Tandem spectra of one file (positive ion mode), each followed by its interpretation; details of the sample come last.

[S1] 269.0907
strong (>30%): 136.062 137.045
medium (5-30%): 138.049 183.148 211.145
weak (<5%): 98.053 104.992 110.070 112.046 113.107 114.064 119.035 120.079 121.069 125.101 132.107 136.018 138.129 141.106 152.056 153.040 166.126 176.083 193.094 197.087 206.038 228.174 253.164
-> [M+H]+ of C10H12N4O5, probably Inosine, O=c1nc[nH]c2c1ncn2C1OC(CO)C(O)C1O. Class: Purine nucleosides. (p = 0.86). RT 0.6 min.
Fragment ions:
- 137.045 C5H5N4O+ from *n1cnc2c(=O)nc[nH]c21
Ranked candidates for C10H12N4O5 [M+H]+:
- Inosine, O=c1nc[nH]c2c1ncn2C1OC(CO)C(O)C1O 0.86
- none of these 0.14

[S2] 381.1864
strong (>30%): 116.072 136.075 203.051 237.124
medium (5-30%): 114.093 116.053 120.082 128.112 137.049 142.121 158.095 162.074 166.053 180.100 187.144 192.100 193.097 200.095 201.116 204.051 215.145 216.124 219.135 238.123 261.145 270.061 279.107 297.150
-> Ion formula probably C15H29N2O9+. The call may need more than this one scan. (p = 0.69). RT 0.7 min.
Fragment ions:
- 120.082 C8H10N+
- 136.075 C8H10NO+
- 142.121 C8H16NO+
- 158.095 C11H12N+
- 180.100 C10H14NO2+
- 187.144 C9H19N2O2+
- 192.100 C11H14NO2+
- 193.097 C10H13N2O2+
- 203.051 C3H11N2O8+
- 204.051 C7H10NO6+
- 216.124 C10H18NO4+
- 219.135 C9H19N2O4+
- 237.124 C12H17N2O3+
- 261.145 C11H21N2O5+
- 279.107 C11H19O8+

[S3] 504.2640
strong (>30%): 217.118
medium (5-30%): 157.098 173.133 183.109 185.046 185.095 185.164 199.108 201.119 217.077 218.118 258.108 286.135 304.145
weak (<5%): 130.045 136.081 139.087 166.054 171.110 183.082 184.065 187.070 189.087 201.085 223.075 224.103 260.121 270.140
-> [M+H]+ of C21H37N5O9; a weak lead is CCC(C)C(N)C(=O)NC(CO)C(=O)NC(CO)C(=O)N1CCCC1C(=O)NC(C(=O)O)C(C)O or something close to it. Class: Polypeptides. (p = 0.51). RT 0.7 min.
Fragment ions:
- 157.098 C7H13N2O2+
- 173.133 C13H17+
- 183.109 C4H15N4O4+
- 185.095 C13H13O+
- 185.164 C10H21N2O+
- 187.070 C7H11N2O4+
- 199.108 C9H15N2O3+
- 217.118 C9H17N2O4+
- 218.118 C13H16NO2+
- 223.075 C15H11O2+
- 224.103 C10H14N3O3+
- 258.108 C10H16N3O5+
- 270.140 C7H20N5O6+
- 286.135 C7H20N5O7+
- 304.145 C7H22N5O8+
Ranked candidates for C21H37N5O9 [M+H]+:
- CCC(C)C(N)C(=O)NC(CO)C(=O)NC(CO)C(=O)N1CCCC1C(=O)NC(C(=O)O)C(C)O 0.11
- CC(C)C(NC(=O)C(N)C(C)O)C(=O)NC(CO)C(=O)N1CCCC1C(=O)NC(C(=O)O)C(C)O (in silico) 0.04
- CC(C)C(N)C(=O)NC(C(=O)NC(CO)C(=O)N1CCCC1C(=O)NC(C(=O)O)C(C)O)C(C)O (in silico) 0.03
- none of these 0.82

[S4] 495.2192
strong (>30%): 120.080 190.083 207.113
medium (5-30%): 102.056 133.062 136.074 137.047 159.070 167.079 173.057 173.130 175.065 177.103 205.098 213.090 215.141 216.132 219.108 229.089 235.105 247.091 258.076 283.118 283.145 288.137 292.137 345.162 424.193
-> Ion formula probably C24H32N4NaO6+. Another ion of the same compound would help confirm this. (p = 0.71). RT 0.8 min.
Fragment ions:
- 102.056 C4H8NO2+
- 120.080 C8H10N+
- 167.079 C6H12N2NaO2+
- 173.057 C9H10NaO2+
- 177.103 C10H13N2O+
- 229.089 C6H14N4NaO4+
- 258.076 C14H12NO4+
- 345.162 C22H21N2O2+

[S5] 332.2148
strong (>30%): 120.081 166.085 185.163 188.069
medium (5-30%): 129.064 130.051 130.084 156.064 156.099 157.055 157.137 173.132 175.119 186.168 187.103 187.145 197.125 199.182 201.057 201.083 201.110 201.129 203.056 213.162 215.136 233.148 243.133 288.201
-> Fragments with one fitting formula: 120.081 C8H10N+. Commonly read as 120.081 (phenylalanine immonium), though other structures fit. RT 0.8 min.

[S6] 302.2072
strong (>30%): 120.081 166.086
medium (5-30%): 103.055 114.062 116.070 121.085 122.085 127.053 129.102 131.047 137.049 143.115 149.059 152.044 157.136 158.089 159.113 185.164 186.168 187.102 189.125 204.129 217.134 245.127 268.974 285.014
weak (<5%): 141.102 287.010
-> Ranked ion formulas (unconfirmed): C14H28N3O4+, score 0.21. Fragments with one fitting formula: 120.081 C8H10N+, 116.070 C5H10NO2+. Commonly read as 120.081 (phenylalanine immonium), though other structures fit. RT 0.8 min.

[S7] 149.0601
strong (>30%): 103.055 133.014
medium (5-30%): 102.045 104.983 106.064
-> Ion formula probably C9H9O2+. (p = 0.52). RT 0.8 min.
Fragment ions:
- 103.055 C8H7+ (loss of CH2O2)

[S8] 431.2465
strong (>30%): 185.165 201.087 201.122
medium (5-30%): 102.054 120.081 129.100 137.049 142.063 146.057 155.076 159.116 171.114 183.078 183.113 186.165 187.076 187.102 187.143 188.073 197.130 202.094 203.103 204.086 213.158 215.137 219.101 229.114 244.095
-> Ion formula probably C19H35N4O7+. The call may need more than this one scan. (p = 0.60). RT 0.9 min.
Fragment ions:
- 102.054 C4H8NO2+
- 120.081 C8H10N+
- 129.100 C6H13N2O+
- 159.116 C12H15+
- 171.114 C8H15N2O2+
- 183.113 C9H15N2O2+
- 185.165 C10H21N2O+
- 187.076 C12H11O2+
- 187.143 C9H19N2O2+
- 197.130 C15H17+
- 201.087 C8H13N2O4+
- 201.122 C9H17N2O3+
- 203.103 C8H15N2O4+
- 204.086 C8H14NO5+
- 213.158 C11H21N2O2+
- 215.137 C10H19N2O3+
- 219.101 C13H15O3+
- 229.114 C5H17N4O6+

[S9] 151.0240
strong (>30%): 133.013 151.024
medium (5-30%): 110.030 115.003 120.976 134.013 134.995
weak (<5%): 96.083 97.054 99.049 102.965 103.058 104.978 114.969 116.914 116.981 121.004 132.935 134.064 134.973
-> Ion formula probably C4H7O6+. This scan alone may not settle the call. (p = 0.75). RT 0.9 min.
Fragment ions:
- 115.003 C4H3O4+ (loss of 2 H2O)
- 116.981 C3HO5+ (loss of CH6O)
- 120.976 C2HO6+ (loss of C2H6)
- 133.013 C4H5O5+ (loss of H2O)
- 151.024 C4H7O6+ precursor
Ranked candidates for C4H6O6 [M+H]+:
- 4,5,6-trihydroxy-1,3-dioxan-2-one, O=C1OC(O)C(O)C(O)O1 0.07
- butanediperoxoic acid, O=C(CCC(=O)OO)OO 0.04
- 4,4,5,5-tetrahydroxyoxolan-2-one, O=C1CC(O)(O)C(O)(O)O1 0.04
- 4,5-dihydroxy-4-(hydroxymethyl)-1,3-dioxolan-2-one, O=C1OC(O)C(O)(CO)O1 0.03
- none of these 0.82

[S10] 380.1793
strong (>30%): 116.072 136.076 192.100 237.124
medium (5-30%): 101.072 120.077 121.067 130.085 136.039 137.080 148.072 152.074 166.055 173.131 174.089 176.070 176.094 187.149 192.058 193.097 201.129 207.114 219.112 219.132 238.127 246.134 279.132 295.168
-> Ranked ion formulas (unconfirmed): C18H26N3O6+, score 0.16. Fragments with one fitting formula: 116.072 C5H10NO2+, 101.072 C4H9N2O+. RT 0.9 min.

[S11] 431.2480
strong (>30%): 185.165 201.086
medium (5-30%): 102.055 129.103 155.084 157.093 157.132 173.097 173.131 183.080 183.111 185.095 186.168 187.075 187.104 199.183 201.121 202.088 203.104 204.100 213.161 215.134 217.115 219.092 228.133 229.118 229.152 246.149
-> Ion C19H35N4O7+, likely [M+H]+ of C19H34N4O7; structure open. (p = 0.90). RT 2.2 min.
Fragment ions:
- 102.055 C4H8NO2+
- 129.103 C6H13N2O+
- 155.084 C12H11+
- 157.132 C8H17N2O+
- 173.097 C12H13O+
- 173.131 C13H17+
- 183.080 C13H11O+
- 183.111 C9H15N2O2+
- 185.095 C13H13O+
- 185.165 C10H21N2O+
- 187.075 C12H11O2+
- 201.086 C8H13N2O4+
- 201.121 C9H17N2O3+
- 203.104 C8H15N2O4+
- 213.161 C11H21N2O2+
- 219.092 C15H11N2+
- 228.133 C10H18N3O3+
- 229.118 C10H17N2O4+
- 229.152 C11H21N2O3+

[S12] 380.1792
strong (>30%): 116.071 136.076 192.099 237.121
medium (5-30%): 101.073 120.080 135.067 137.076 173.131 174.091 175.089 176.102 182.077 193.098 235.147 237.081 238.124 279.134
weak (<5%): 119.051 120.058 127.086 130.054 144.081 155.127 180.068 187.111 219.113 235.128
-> [M+H]+ of C18H25N3O6; a weak lead is Tyr-Thr-Pro, CC(O)C(NC(=O)C(N)Cc1ccc(O)cc1)C(=O)N1CCCC1C(=O)O or something close to it. Class: Carboxylic acids and derivatives. (p = 0.58). RT 2.2 min.
Fragment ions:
- 116.071 C5H10NO2+
- 120.080 C8H10N+
- 136.076 C8H10NO+
- 144.081 C10H10N+
- 173.131 C13H17+
- 174.091 C11H12NO+
- 176.102 C6H14N3O3+
- 182.077 C4H12N3O5+
- 187.111 C13H15O+
- 193.098 C10H13N2O2+
- 219.113 C12H15N2O2+
- 235.128 C9H19N2O5+
- 237.121 C12H17N2O3+
- 279.134 C14H19N2O4+
Ranked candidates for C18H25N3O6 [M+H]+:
- Tyr-Thr-Pro, CC(O)C(NC(=O)C(N)Cc1ccc(O)cc1)C(=O)N1CCCC1C(=O)O 0.58
- Thr-Tyr-Pro, CC(O)C(N)C(=O)NC(Cc1ccc(O)cc1)C(=O)N1CCCC1C(=O)O 0.04
- none of these 0.38

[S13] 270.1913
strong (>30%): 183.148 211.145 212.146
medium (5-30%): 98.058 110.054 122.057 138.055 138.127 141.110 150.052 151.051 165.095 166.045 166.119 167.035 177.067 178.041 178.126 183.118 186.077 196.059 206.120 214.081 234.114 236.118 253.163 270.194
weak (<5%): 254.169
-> Ion C12H24N5O2+, likely [M+H]+ of C12H23N5O2; structure open. Class: Carboxylic acids and derivatives. This scan alone may not settle the call. (p = 0.84). RT 2.3 min.
Fragment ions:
- 138.055 C7H8NO2+
- 138.127 C9H16N+
- 183.148 C10H19N2O+ (loss of C2H5N3O)
- 211.145 C11H19N2O2+ (loss of CH5N3)
- 253.163 C12H21N4O2+ (loss of NH3)
- 270.194 C12H24N5O2+ precursor
Ranked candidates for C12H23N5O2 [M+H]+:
- cyclo(L-Leu-Arg), CC(C)CC1NC(=O)C(CCCNC(=N)N)NC1=O 0.37
- CCC(C)C1NC(=O)C(CCCNC(=N)N)NC1=O (in silico) 0.06
- none of these 0.57

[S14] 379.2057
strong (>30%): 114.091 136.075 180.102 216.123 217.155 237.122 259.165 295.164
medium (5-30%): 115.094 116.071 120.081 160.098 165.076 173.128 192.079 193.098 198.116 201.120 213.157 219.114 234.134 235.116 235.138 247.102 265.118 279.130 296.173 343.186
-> Ranked ion formulas (unconfirmed): C16H31N2O8+, score 0.17. Mass differences fit 2 H2O to 343.186, C6H10O5 to 217.155. Fragments with one fitting formula: 120.081 C8H10N+, 116.071 C5H10NO2+. Commonly read as 120.081 (phenylalanine immonium), though other structures fit. RT 2.6 min.

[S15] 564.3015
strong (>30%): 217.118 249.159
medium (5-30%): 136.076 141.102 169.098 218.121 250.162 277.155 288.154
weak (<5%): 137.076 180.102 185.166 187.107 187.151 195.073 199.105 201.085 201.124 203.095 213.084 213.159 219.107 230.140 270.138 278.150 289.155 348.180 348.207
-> Ion formula probably C27H42N5O8+. The call may need more than this one scan. (p = 0.52). RT 2.6 min.
Fragment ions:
- 136.076 C8H10NO+
- 141.102 C7H13N2O+
- 169.098 C8H13N2O2+
- 187.107 C8H15N2O3+
- 201.124 C9H17N2O3+
- 217.118 C9H17N2O4+
- 249.159 C14H21N2O2+
- 270.138 C7H20N5O6+
- 277.155 C15H21N2O3+
- 288.154 C12H22N3O5+

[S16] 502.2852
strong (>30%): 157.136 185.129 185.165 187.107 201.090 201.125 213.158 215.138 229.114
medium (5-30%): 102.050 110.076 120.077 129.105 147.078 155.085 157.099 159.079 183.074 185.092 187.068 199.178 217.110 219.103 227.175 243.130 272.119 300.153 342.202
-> Ion formula probably C22H40N5O8+. The call may need more than this one scan. (p = 0.63). RT 2.6 min.
Fragment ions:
- 120.077 C3H10N3O2+
- 147.078 C5H11N2O3+
- 155.085 C12H11+
- 157.099 C12H13+
- 185.092 C8H13N2O3+
- 185.129 C9H17N2O2+
- 185.165 C10H21N2O+
- 187.107 C8H15N2O3+
- 201.090 C13H13O2+
- 213.158 C11H21N2O2+
- 215.138 C10H19N2O3+
- 227.175 C12H23N2O2+
- 229.114 C5H17N4O6+
- 243.130 C6H19N4O6+

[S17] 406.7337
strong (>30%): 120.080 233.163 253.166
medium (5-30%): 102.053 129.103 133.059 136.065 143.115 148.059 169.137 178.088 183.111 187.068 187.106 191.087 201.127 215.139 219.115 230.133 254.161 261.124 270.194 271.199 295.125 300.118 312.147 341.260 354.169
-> Fragments with one fitting formula: 102.053 C4H8NO2+. RT 2.7 min.

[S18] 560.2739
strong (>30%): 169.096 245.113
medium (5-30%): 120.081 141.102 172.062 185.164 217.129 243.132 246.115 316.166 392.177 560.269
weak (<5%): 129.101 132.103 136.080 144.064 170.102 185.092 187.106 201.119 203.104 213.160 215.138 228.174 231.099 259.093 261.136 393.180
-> Likely CC(N)C(=O)N1CCCC1C(=O)NC(Cc1ccccc1)C(=O)N1CCCC1C(=O)NC(CCC(=O)O)C(=O)O or a close isomer (C27H37N5O8, [M+H]+). (p = 0.74). RT 2.8 min.
Fragment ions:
- 120.081 C8H10N+
- 132.103 C6H14NO2+
- 141.102 C7H13N2O+
- 169.096 C8H13N2O2+
- 172.062 C8H6N5+
- 185.164 C10H21N2O+
- 213.160 C11H21N2O2+
- 215.138 C10H19N2O3+
- 217.129 C8H17N4O3+
- 243.132 C11H19N2O4+
- 245.113 C10H17N2O5+
- 560.269 C27H38N5O8+ precursor
Ranked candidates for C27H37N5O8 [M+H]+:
- CC(N)C(=O)N1CCCC1C(=O)NC(Cc1ccccc1)C(=O)N1CCCC1C(=O)NC(CCC(=O)O)C(=O)O 0.74
- none of these 0.26

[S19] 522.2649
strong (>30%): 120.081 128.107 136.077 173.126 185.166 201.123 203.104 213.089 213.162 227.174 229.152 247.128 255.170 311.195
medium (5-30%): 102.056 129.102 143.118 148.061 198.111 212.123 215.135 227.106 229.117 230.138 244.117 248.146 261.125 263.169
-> Fragments with one fitting formula: 120.081 C8H10N+, 102.056 C4H8NO2+. Commonly read as 120.081 (phenylalanine immonium), though other structures fit. RT 2.9 min.

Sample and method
Source given for the study: animalia
Acquired on: maXis
Preparation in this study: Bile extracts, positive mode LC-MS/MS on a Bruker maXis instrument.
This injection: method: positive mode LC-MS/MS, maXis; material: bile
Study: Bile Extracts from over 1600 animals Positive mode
